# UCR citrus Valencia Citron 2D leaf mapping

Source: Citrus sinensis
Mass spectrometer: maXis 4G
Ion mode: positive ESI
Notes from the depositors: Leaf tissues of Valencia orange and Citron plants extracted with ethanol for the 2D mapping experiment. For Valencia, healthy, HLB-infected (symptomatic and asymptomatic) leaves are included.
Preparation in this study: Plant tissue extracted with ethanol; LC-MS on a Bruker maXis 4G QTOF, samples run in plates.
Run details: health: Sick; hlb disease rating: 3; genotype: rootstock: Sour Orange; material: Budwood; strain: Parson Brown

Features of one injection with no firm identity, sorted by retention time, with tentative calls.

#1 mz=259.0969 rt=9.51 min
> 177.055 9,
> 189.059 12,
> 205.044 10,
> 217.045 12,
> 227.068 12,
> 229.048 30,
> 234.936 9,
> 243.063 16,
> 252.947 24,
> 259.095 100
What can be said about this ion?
Ion formula C15H15O4+; adduct and structure open.

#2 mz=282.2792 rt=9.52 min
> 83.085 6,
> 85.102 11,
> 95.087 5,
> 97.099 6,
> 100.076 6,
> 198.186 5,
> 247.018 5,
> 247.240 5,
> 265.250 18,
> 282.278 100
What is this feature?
Ion formula C18H36NO+; adduct and structure open.

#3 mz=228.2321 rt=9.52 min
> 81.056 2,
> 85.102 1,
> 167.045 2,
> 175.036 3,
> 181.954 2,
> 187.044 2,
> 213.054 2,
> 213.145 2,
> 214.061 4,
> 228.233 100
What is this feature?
Ion formula probably C14H30NO+. A better scan would help confirm this.

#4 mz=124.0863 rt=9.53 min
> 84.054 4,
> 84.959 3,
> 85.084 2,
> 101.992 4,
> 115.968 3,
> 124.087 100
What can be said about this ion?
Ion formula probably C6H10N3+. A better scan would help confirm this.

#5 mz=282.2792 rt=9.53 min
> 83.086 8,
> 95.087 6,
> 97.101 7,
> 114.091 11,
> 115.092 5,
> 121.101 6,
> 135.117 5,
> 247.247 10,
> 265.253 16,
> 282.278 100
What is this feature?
Likely formula C18H35NO ([M+H]+, ion C18H36NO+).

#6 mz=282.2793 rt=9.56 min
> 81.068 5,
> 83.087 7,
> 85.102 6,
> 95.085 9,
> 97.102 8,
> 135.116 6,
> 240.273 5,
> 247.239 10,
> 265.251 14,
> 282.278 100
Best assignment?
A weak lead: FA 18:1 amide, C18H35NO, [M+H]+.

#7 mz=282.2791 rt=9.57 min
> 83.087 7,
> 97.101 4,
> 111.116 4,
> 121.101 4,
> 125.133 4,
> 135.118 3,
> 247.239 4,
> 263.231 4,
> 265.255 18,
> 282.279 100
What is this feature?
A weak lead: FA 18:1 amide, C18H35NO, [M+H]+. (p = 0.57).
Peak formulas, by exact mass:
  282.279 = C18H36NO+ (precursor)
  265.255 = C18H33O+ loss of NH3
  135.118 = C10H15+ loss of C8H21NO
  125.133 = C9H17+ loss of C9H19NO
  121.101 = C9H13+ loss of C9H23NO
  111.116 = C8H15+ loss of C10H21NO
  97.101 = C7H13+ loss of C11H23NO

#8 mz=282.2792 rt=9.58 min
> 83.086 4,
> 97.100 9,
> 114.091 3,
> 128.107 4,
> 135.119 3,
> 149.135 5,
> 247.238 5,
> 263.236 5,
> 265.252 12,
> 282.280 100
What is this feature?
Likely the lipid FA 18:1 amide (C18H35NO, [M+H]+). (p = 0.75).
Peak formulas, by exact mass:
  282.280 = C18H36NO+ (precursor)
  265.252 = C18H33O+ loss of NH3
  128.107 = C7H14NO+ loss of C11H22
  114.091 = C6H12NO+ loss of C12H24
  97.100 = C7H13+ loss of C11H23NO
  83.086 = C6H11+ loss of C12H25NO

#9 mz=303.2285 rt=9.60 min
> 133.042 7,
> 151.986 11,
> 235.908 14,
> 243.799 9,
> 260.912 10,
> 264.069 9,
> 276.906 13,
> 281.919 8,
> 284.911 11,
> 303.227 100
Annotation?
Ion formula C18H32NaO2+; adduct and structure open. Another ion of the same compound would help confirm this.

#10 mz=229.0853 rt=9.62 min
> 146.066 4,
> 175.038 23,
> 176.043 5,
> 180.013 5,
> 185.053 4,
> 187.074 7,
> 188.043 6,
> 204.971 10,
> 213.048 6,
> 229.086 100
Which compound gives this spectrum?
Ion formula probably C14H13O3+.

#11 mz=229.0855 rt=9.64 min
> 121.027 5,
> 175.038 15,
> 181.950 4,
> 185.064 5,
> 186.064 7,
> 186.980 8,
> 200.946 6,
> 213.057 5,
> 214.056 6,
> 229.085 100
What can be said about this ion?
Ion formula probably C14H13O3+.

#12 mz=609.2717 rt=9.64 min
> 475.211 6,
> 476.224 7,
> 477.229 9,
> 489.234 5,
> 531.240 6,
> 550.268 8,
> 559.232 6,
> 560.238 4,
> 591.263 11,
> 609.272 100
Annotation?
Ion formula probably C35H37N4O6+. Likely class: Tetrapyrroles and derivatives. (p = 0.60).
Peak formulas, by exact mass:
  609.272 = C35H37N4O6+ (precursor)
  591.263 = C35H35N4O5+ loss of H2O
  559.232 = C34H31N4O4+ loss of CH6O2
  550.268 = C34H36N3O4+ loss of CHNO2
  531.240 = C33H31N4O3+ loss of C2H6O3
  489.234 = C29H33N2O5+ loss of C6H4N2O
  477.229 = C30H29N4O2+ loss of C5H8O4
  476.224 = C32H30NO3+ loss of C3H7N3O3
Chance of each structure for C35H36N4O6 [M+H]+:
  CCC1(C)C(=O)c2cc3[nH]c(cc4nc(c5c6[nH]c(cc1n2)c(C)c6C(=O)C5)C(CCC(=O)OC)C4C)c(C)c3C=CC(=O)O (6%)
  CCC1(C)C(=O)c2cc3[nH]c4c(c5nc(cc6[nH]c(cc1n2)c(C=CC(=O)O)c6C)C(C)C5CCC(=O)OC)CC(=O)c4c3C (5%)
  C=CC1=C(C)C2=NC13OC3c1[nH]c(c(CC)c1C)C=c1[nH]c3c(c1C)C(=O)C(C(=O)OC)C=3C1=NC(=C2)C(C)C1CCC(=O)O (3%)
  not listed (86%)

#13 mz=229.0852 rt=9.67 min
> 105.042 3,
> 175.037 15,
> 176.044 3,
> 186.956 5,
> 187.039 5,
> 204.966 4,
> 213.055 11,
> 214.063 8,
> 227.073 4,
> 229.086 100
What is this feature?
Ion formula probably C14H13O3+.

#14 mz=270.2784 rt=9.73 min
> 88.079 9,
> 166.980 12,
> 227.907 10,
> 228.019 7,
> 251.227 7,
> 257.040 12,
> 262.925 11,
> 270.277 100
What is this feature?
Ion formula probably C17H36NO+. A better scan would help confirm this.

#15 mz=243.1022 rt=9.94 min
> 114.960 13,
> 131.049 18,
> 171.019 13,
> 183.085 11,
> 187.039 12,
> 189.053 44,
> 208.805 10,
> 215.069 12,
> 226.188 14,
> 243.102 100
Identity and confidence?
Ion formula probably C15H15O3+.
